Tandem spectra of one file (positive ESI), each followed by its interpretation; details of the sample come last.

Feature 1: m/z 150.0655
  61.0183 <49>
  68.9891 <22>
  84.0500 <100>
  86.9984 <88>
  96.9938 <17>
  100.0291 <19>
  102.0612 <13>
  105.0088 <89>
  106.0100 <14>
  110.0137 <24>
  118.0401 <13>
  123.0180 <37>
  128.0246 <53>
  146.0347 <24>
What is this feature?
Mass differences fit CH4O to 118.0401, CH4S to 102.0612. Formula: undetermined. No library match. RT 22 s.

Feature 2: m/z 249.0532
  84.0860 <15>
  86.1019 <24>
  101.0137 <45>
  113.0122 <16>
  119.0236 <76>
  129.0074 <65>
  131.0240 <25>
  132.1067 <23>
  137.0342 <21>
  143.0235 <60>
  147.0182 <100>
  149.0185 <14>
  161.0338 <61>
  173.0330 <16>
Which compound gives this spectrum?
Tentative formulas, best first: C11H9N2O5+, score 0.18. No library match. RT 23 s.

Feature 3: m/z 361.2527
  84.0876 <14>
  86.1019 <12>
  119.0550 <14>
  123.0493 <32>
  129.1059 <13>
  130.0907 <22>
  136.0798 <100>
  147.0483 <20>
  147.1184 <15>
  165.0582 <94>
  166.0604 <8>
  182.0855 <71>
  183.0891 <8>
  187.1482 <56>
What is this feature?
Fragments with one fitting formula: 147.1184 C11H15+. Tentative formulas, best first: C18H37N2O3S+, score 0.12. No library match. RT 36 s.

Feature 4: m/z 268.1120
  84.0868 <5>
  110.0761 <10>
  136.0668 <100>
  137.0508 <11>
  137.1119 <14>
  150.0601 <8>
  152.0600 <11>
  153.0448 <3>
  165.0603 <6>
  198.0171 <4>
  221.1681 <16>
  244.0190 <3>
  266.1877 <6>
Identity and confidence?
Tentative formulas, best first: C12H18N3O2S+, score 0.12. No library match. RT 46 s.

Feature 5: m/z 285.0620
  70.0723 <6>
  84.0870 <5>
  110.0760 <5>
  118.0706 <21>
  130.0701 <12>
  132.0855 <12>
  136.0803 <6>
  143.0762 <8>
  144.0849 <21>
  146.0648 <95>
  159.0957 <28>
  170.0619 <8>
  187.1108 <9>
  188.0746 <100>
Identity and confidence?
Ion formula probably C11H14N2O5P+. This scan alone may not settle the call. Much of the strong signal is not assigned to this ion. RT 67 s.

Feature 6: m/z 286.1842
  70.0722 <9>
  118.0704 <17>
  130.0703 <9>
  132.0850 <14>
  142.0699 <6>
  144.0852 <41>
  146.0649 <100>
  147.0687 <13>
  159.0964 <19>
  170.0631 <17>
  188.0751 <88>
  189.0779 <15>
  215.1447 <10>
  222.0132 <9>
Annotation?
Tentative formulas, best first: C15H28NO2S+, score 0.75. The first would be C15H27NO2S as [M+H]+. Assuming C15H28NO2S+: fragment formulas: 188.0751 C8H14NO2S+, 170.0631 C8H12NOS+, 146.0649 C6H12NOS+, 144.0852 C7H14NS+, 142.0699 C7H12NS+, 132.0850 C6H14NS+, 130.0703 C6H12NS+, 118.0704 C5H12NS+. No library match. RT 98 s.

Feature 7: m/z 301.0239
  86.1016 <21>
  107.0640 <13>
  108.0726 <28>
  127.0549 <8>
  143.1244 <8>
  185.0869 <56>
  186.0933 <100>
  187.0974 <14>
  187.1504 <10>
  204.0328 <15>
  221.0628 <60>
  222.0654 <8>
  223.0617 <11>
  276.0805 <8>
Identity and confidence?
Fragments with one fitting formula: 127.0549 C10H7+. Tentative formulas, best first: C12H14ClN2OS2+, score 0.28. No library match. RT 109 s.

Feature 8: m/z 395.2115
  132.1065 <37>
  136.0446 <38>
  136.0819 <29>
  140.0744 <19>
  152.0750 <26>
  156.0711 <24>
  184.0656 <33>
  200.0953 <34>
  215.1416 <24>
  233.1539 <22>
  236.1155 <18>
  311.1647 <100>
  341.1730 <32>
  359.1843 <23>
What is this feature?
Probably not a sample metabolite as such: calcium adduct ion, CaC15H37N3O4S+. RT 122 s.

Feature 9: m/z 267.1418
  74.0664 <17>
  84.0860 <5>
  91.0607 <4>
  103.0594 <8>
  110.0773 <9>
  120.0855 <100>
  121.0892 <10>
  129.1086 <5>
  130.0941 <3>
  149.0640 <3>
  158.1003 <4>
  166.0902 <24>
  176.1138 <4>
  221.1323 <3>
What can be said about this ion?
Ion formula probably C18H19O2+. This spectrum alone may not be enough to confirm it. Much of the strong signal is not assigned to this ion. RT 150 s.

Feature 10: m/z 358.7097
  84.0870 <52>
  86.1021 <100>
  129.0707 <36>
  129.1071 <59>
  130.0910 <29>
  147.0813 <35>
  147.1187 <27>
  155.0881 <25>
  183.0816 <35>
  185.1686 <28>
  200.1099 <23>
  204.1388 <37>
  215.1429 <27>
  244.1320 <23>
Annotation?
Fragments with one fitting formula: 147.1187 C11H15+, 129.0707 C10H9+. Formula: undetermined. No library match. RT 151 s.

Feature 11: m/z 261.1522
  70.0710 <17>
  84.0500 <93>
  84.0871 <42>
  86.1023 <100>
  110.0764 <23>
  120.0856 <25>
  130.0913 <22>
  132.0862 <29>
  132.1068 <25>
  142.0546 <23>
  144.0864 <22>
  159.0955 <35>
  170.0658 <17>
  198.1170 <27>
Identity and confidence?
Formula: undetermined. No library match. RT 155 s.

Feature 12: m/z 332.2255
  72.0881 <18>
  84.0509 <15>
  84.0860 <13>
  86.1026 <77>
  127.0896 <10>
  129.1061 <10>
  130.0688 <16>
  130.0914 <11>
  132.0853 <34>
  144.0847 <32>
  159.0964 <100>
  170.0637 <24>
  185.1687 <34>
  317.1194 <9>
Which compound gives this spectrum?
Formula: undetermined. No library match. RT 155 s.

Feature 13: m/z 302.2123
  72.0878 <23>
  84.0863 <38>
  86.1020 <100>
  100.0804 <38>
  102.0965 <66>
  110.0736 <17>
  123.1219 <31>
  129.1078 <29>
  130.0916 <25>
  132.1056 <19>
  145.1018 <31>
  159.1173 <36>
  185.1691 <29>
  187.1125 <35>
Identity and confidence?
Formula: undetermined. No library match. RT 155 s.

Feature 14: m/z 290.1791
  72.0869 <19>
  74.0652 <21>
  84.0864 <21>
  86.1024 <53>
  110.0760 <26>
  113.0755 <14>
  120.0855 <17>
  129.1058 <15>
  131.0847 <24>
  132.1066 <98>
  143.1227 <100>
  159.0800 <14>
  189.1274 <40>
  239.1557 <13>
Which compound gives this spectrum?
Formula: undetermined. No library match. RT 159 s.

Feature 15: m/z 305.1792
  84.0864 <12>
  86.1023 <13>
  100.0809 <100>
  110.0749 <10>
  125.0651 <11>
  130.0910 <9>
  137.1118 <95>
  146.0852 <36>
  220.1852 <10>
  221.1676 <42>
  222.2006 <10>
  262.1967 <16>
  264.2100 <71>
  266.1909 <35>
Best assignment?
Ion formula probably C14H26NO6+. The selected precursor is its M+1 isotope peak. RT 162 s.

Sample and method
Organism or sample type: Mus musculus
Mass spectrometer: impact
Study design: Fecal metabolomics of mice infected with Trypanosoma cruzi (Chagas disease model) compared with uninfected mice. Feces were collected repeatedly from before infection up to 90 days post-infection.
Extract: 50% methanol
Infection phase: post
Time: day 17 post-infection
Method: LC-MS C18 positive ESI, maXis Impact
Material: feces
Health: Chagas disease (infected)
Treatment: Trypanosoma cruzi infection (CL+Luc)
Latitude and longitude as deposited: 32.84 N, 117.26 W
Accession: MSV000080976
